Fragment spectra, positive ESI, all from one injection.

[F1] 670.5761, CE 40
67.0542 | 19 <C5H7+>
79.0542 | 19 <C6H7+>
81.0699 | 18 <C6H9+>
91.0543 | 20 <C7H7+>
93.0699 | 18 <C7H9+>
95.0856 | 12 <C7H11+>
105.0698 | 15 <C8H9+>
268.2990 | 15 <C18H38N+>
303.7493 | 16
385.2727 | 100 <C25H37O3+>
Call: C43H76NO4+; most likely C43H72O4 as [M+NH4]+. No structure assigned. Confidence 0.94. RT 650 s.

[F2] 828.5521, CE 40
60.0810 | 5 <C3H10N+>
71.0730 | 4
86.0964 | 29 <C5H12N+>
98.9841 | 3
124.9998 | 23
184.0733 | 100
769.4752 | 2
828.5519 | 2 <C48H79NO8P+ (precursor)>
Call: Probably PC 40:9, C48H78NO8P, as [M+H]+. Confidence 0.88. RT 651 s.

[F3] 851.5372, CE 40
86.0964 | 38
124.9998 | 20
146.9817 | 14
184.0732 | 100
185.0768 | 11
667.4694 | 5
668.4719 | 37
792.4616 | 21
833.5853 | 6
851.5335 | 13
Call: Composition C48H78NNaO8P+; not identified further. The selected precursor is its M+1 isotope peak. Confidence 0.95. The spectrum may be mixed. RT 651 s.

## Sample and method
Sample origin: Homo sapiens
Instrument: Thermo Q Exactive HF-X Orbitrap
This injection: method: reversed phase C18, positive mode; treatment: beta-glucan; material: monocytes (cultured cells); chromatography: Reversed phase; ACQUITY UPLC BEH C18 (100 x 2.1mm,1.7um); sample source: Cultured cells
Title: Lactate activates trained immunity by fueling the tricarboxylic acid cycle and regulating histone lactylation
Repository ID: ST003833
